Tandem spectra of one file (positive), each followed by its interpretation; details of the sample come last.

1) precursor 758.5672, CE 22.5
184.073 -> 100.0 C5H15NO4P+, 758.569 -> 4.4 C42H81NO8P+ (precursor)
What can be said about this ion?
C42H81NO8P+; most likely C42H80NO8P as [M+H]+. No structure assigned. Likely class: Glycerophospholipids. Estimated probability 0.89. RT 468 s.

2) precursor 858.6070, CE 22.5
184.073 -> 100.0 C5H15NO4P+
Which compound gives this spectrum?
Likely the lipid PC 42:8 (C50H84NO8P, [M+H]+). This scan alone may not settle the call. Estimated probability 0.87. RT 461 s.

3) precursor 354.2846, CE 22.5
103.075 -> 100.0 C5H11O2+, 119.070 -> 4.7 C5H11O3+, 175.133 -> 8.3 C9H19O3+
Best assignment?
Ion formula probably C17H40NO6+. Estimated probability 0.68. RT 463 s.
Possible structures for C17H36O6 [M+NH4]+ (probability): CCCCOCCOCCOCOCCOCCOCCCC: 0.31; something else: 0.69

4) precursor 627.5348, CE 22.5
81.070 -> 25.2 C6H9+, 83.085 -> 6.8 C6H11+, 93.070 -> 8.6 C7H9+, 95.086 -> 19.2 C7H11+, 109.101 -> 8.4 C8H13+, 121.101 -> 7.5 C9H13+, 135.117 -> 8.7 C10H15+, 339.289 -> 74.0 C21H39O3+, 341.305 -> 23.9 C21H41O3+, 627.535 -> 100.0 C41H71O4+ (precursor)
What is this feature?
C41H71O4+; most likely C41H72O5 as [M+H-H2O]+. No structure assigned. Estimated probability 0.77. RT 467 s.

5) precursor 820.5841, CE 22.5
184.073 -> 100.0 C5H15NO4P+, 185.077 -> 4.3, 733.554 -> 6.6 C44H78O6P+
Identity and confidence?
Ion formula probably C47H83NO8P+. This scan alone may not settle the call. Estimated probability 0.81. RT 464 s.

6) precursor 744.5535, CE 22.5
184.073 -> 100.0 C5H15NO4P+, 744.553 -> 5.3 C41H79NO8P+ (precursor)
Best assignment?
C41H79NO8P+; most likely C41H78NO8P as [M+H]+. No structure assigned. Estimated probability 0.89. RT 455 s.

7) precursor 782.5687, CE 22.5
184.073 -> 100.0 C5H15NO4P+, 782.569 -> 4.4 C44H81NO8P+ (precursor)
What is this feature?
Likely the lipid PC 36:4 (C44H80NO8P, [M+H]+). Estimated probability 0.74. RT 468 s.

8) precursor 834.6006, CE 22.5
184.074 -> 100.0 C5H15NO4P+, 834.602 -> 5.3 C48H85NO8P+ (precursor)
Identity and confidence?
C48H85NO8P+; most likely C48H84NO8P as [M+H]+. No structure assigned. Estimated probability 0.87. RT 475 s.

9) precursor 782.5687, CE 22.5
184.073 -> 100.0 C5H15NO4P+, 782.569 -> 4.8 C44H81NO8P+ (precursor)
Annotation?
Likely the lipid PC 36:4 (C44H80NO8P, [M+H]+). Estimated probability 0.74. RT 476 s.

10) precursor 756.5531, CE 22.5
184.073 -> 100.0 C5H15NO4P+, 756.553 -> 5.1 C42H79NO8P+ (precursor)
Best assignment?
C42H79NO8P+; most likely C42H78NO8P as [M+H]+. No structure assigned. Estimated probability 0.88. RT 459 s.

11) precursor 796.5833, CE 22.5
184.073 -> 100.0 C5H15NO4P+, 796.587 -> 4.4 C45H83NO8P+ (precursor)
What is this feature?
C45H83NO8P+; most likely C45H82NO8P as [M+H]+. No structure assigned. Likely class: Glycerophospholipids. Estimated probability 0.88. RT 471 s.

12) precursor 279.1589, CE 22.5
149.023 -> 100.0 C8H5O3+
Which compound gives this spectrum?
C16H23O4+; most likely C16H22O4 as [M+H]+. No structure assigned. Estimated probability 0.72. RT 462 s.
Possible structures for C16H22O4 [M+H]+ (probability): Dibutyl phthalate, CCCCOC(=O)c1ccccc1C(=O)OCCCC: 0.44; Diisobutyl phthalate, CC(C)COC(=O)c1ccccc1C(=O)OCC(C)C: 0.09; Butyl isobutyl phthalate, CCCCOC(=O)c1ccccc1C(=O)OCC(C)C: 0.05; Octyl hydrogen phthalate, CCCCCCCCOC(=O)c1ccccc1C(=O)O: 0.05; something else: 0.37

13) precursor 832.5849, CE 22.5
184.073 -> 100.0 C5H15NO4P+, 832.585 -> 5.4 C48H83NO8P+ (precursor)
Identity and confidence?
C48H83NO8P+; most likely C48H82NO8P as [M+H]+. No structure assigned. Estimated probability 0.84. RT 465 s.

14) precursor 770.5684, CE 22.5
184.073 -> 100.0 C5H15NO4P+, 770.577 -> 5.0 C43H81NO8P+ (precursor)
Best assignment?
Ion formula probably C43H81NO8P+. RT 466 s.

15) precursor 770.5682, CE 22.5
184.073 -> 100.0 C5H15NO4P+, 770.575 -> 5.2 C43H81NO8P+ (precursor)
Identity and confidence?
Ion formula probably C43H81NO8P+. Estimated probability 0.81. RT 474 s.

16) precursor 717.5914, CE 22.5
184.073 -> 100.0 C5H15NO4P+, 576.500 -> 7.5
Identity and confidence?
C40H82N2O6P+; most likely C40H81N2O6P as [M+H]+. No structure assigned. Likely class: Sphingolipids. Estimated probability 0.85. RT 471 s.

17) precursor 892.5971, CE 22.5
102.128 -> 17.3, 327.290 -> 13.2 C20H39O3+, 339.289 -> 10.6 C21H39O3+, 532.506 -> 4.2 C35H66NO2+, 615.535 -> 100.0 C40H71O4+, 650.519 -> 13.8 C35H72NO9+
Annotation?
Ion formula probably C46H87NO13P+. This scan alone may not settle the call. Estimated probability 0.82. RT 476 s.

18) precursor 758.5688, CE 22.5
184.073 -> 100.0 C5H15NO4P+, 758.570 -> 5.0 C42H81NO8P+ (precursor)
Which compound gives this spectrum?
C42H81NO8P+; most likely C42H80NO8P as [M+H]+. No structure assigned. Estimated probability 0.89. RT 476 s.

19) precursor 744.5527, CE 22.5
184.073 -> 100.0 C5H15NO4P+, 196.073 -> 15.2 C6H15NO4P+, 744.559 -> 8.4 C41H79NO8P+ (precursor)
What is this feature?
Ion formula probably C41H79NO8P+. RT 471 s.

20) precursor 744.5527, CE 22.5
184.073 -> 100.0 C5H15NO4P+, 744.555 -> 5.5 C41H79NO8P+ (precursor)
Best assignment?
Ion formula probably C41H79NO8P+. RT 463 s.

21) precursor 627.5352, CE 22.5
71.086 -> 16.9 C5H11+, 81.070 -> 14.9 C6H9+, 85.101 -> 13.9 C6H13+, 91.054 -> 13.0 C7H7+, 95.086 -> 20.9 C7H11+, 97.101 -> 13.8 C7H13+, 119.085 -> 13.6 C9H11+, 203.180 -> 19.5 C15H23+, 341.305 -> 100.0 C21H41O3+, 627.535 -> 91.4 C41H71O4+ (precursor)
What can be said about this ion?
Ion formula probably C41H71O4+. Estimated probability 0.51. RT 475 s.

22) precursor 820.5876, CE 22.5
184.073 -> 100.0 C5H15NO4P+
Annotation?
Ion formula probably C47H83NO8P+. RT 456 s.

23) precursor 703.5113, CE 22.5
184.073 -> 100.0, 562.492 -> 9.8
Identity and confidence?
Composition C38H73NO8P+; not identified further. The selected precursor is its M+1 isotope peak. Estimated probability 0.98. The spectrum may be mixed. RT 469 s.

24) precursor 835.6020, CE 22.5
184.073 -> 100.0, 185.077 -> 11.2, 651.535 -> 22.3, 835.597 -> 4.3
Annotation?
Likely the lipid PC 40:6 (C48H84NO8P, [M+H]+). The selected precursor is its M+1 isotope peak. Estimated probability 0.80. RT 473 s.

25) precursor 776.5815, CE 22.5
184.073 -> 100.0 C5H15NO4P+, 776.577 -> 5.9 C42H83NO9P+ (precursor)
Annotation?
Ion formula probably C42H83NO9P+. This ion alone may not settle the call. Estimated probability 0.80. RT 458 s.

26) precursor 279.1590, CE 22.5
149.023 -> 100.0 C8H5O3+
Best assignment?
C16H23O4+; most likely C16H22O4 as [M+H]+. No structure assigned. Estimated probability 0.77. RT 470 s.
Possible structures for C16H22O4 [M+H]+ (probability): Dibutyl phthalate, CCCCOC(=O)c1ccccc1C(=O)OCCCC: 0.44; Diisobutyl phthalate, CC(C)COC(=O)c1ccccc1C(=O)OCC(C)C: 0.09; Octyl hydrogen phthalate, CCCCCCCCOC(=O)c1ccccc1C(=O)O: 0.05; Butyl isobutyl phthalate, CCCCOC(=O)c1ccccc1C(=O)OCC(C)C: 0.05; something else: 0.37

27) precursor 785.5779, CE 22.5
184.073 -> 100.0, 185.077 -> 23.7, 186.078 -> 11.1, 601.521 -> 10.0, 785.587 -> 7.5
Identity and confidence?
Ion formula probably C41H83N2NaO8P+. This ion alone may not settle the call. Estimated probability 0.83. RT 465 s.

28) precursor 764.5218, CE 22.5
95.086 -> 4.6 C7H11+, 184.074 -> 12.6 C5H15NO4P+, 337.275 -> 5.0 C21H37O3+, 339.289 -> 14.2 C21H39O3+, 623.504 -> 100.0 C41H67O4+
Which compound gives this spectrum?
Composition C43H75NO8P+; not identified further. This scan alone may not settle the call. Estimated probability 0.98. RT 462 s.

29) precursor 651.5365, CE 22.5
57.070 -> 9.5 C4H9+, 67.055 -> 6.2 C5H7+, 71.086 -> 9.8 C5H11+, 91.055 -> 7.0 C7H7+, 93.070 -> 7.1 C7H9+, 95.086 -> 8.0 C7H11+, 105.070 -> 8.0 C8H9+, 109.102 -> 9.3 C8H13+, 212.166 -> 5.8, 651.534 -> 100.0 C43H71O4+ (precursor)
What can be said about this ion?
Ion formula probably C43H71O4+. RT 465 s.

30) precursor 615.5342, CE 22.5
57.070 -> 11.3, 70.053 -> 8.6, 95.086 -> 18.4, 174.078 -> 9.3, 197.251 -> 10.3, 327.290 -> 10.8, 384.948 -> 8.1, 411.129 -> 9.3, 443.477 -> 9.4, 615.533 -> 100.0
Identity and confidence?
Ion formula probably C40H71O4+. This scan alone may not settle the call. RT 472 s.

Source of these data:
Species: Homo sapiens
Acquired on: Thermo Q Exactive Orbitrap
Treatment: untreated control
Method: Reversed phase; Acquity CSH C18 (100 x 2.1mm, 1.7um)
Time: 24 h
Strain: HepG2
Material: HepG2 cells
Study: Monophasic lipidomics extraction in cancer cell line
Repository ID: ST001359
